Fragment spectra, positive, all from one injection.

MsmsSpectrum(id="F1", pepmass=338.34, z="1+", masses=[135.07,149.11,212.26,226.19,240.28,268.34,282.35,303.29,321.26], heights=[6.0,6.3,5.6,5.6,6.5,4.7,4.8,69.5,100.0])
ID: The ion is C22H44NO+. This scan alone may not settle the call. RT = 41.1 min Collision energy 35.

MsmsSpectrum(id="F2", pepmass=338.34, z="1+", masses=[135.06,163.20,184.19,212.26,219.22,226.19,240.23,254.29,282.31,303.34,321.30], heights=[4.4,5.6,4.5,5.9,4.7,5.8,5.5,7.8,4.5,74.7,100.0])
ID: The ion is C22H44NO+. This scan alone may not settle the call. RT = 41.2 min Collision energy 35.

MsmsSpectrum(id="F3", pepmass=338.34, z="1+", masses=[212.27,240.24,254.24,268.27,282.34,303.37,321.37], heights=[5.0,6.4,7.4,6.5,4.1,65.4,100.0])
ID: The ion is C22H44NO+. This scan alone may not settle the call. RT = 41.2 min Collision energy 35.

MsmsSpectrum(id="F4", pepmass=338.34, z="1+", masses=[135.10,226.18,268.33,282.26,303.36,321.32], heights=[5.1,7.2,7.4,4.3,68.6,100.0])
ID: The ion is C22H44NO+. This scan alone may not settle the call. RT = 41.2 min Collision energy 35.

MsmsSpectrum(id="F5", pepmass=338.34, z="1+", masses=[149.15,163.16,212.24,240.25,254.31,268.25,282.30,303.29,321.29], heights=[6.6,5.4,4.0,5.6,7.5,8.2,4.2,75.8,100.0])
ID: The ion is C22H44NO+. This scan alone may not settle the call. RT = 41.2 min Collision energy 35.

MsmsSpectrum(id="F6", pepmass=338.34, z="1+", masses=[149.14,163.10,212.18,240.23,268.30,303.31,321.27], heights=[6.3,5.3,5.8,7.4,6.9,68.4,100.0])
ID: The ion is C22H44NO+. This scan alone may not settle the call. RT = 41.3 min Collision energy 35.

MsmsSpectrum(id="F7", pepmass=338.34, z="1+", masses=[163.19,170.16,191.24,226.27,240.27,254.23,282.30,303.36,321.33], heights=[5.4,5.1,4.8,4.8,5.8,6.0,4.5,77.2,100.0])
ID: The ion is C22H44NO+. This scan alone may not settle the call. RT = 41.3 min Collision energy 35.

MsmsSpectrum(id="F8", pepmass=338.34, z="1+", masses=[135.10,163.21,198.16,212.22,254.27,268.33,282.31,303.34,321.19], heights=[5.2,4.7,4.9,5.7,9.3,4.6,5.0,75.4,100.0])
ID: The ion is C22H44NO+. This scan alone may not settle the call. RT = 41.3 min Collision energy 35.

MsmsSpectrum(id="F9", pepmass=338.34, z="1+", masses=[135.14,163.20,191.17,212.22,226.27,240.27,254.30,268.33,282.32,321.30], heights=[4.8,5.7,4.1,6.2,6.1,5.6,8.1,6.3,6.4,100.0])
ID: The ion is C22H44NO+. This scan alone may not settle the call. RT = 41.3 min Collision energy 35.

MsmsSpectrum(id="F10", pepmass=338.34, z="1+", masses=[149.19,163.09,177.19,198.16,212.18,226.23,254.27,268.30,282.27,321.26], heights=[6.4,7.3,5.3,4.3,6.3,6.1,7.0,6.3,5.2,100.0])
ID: The ion is C22H44NO+. This scan alone may not settle the call. RT = 41.4 min Collision energy 35.

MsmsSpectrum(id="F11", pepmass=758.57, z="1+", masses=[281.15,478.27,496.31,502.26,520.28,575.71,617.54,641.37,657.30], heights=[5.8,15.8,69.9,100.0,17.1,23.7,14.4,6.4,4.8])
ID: Ion formula probably C42H81NO8P+. RT = 41.8 min Collision energy 35.

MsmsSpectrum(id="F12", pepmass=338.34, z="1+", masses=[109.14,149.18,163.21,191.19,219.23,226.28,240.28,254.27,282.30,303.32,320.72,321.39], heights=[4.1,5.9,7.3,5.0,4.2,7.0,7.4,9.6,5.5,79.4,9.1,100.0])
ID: The ion is C22H44NO+. This scan alone may not settle the call. RT = 41.9 min Collision energy 35.

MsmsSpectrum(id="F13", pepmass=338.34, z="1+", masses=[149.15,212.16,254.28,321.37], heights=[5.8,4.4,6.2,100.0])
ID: The ion is C22H44NO+. This scan alone may not settle the call. RT = 41.9 min Collision energy 35.

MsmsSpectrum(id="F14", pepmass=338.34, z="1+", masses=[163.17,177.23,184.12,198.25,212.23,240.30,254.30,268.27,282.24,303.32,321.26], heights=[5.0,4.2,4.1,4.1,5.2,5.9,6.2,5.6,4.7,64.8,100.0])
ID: The ion is C22H44NO+. This scan alone may not settle the call. RT = 41.9 min Collision energy 35.

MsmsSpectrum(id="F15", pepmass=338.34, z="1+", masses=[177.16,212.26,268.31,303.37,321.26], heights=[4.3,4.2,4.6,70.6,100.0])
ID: The ion is C22H44NO+. This scan alone may not settle the call. RT = 42.0 min Collision energy 35.

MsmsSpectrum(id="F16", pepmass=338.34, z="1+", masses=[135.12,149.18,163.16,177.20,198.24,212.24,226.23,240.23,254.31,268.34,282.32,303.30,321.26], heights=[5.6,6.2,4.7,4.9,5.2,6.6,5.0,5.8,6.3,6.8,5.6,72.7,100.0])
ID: The ion is C22H44NO+. This scan alone may not settle the call. RT = 42.0 min Collision energy 35.

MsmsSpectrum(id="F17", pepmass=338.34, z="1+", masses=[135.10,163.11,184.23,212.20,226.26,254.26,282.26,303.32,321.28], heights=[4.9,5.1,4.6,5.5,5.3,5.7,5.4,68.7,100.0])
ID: The ion is C22H44NO+. This scan alone may not settle the call. RT = 42.0 min Collision energy 35.

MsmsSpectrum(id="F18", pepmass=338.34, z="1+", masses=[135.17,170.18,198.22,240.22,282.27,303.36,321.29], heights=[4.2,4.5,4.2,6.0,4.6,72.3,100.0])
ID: The ion is C22H44NO+. This scan alone may not settle the call. RT = 42.0 min Collision energy 35.

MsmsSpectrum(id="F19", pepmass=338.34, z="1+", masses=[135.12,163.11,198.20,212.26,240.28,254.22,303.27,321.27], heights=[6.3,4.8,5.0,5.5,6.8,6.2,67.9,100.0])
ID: The ion is C22H44NO+. This scan alone may not settle the call. RT = 42.1 min Collision energy 35.

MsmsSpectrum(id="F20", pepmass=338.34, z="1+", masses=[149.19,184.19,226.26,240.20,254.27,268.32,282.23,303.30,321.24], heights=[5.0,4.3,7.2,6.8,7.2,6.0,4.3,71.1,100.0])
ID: The ion is C22H44NO+. This scan alone may not settle the call. RT = 42.1 min Collision energy 35.

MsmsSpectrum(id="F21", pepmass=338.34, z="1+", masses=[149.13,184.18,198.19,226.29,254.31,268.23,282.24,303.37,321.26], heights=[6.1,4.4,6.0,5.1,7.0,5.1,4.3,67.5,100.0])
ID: The ion is C22H44NO+. This scan alone may not settle the call. RT = 42.1 min Collision energy 35.

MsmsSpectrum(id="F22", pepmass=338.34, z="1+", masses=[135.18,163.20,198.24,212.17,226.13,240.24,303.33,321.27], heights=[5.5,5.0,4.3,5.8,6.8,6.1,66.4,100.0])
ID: The ion is C22H44NO+. This scan alone may not settle the call. RT = 42.1 min Collision energy 35.

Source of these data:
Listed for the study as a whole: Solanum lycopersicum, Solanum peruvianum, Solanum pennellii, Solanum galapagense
MS platform: LTQ-FT (Thermo Fisher Scientific)
Sample: cultivar: Furikoma; organism: Solanum lycopersicum; tissue: fruit
Study: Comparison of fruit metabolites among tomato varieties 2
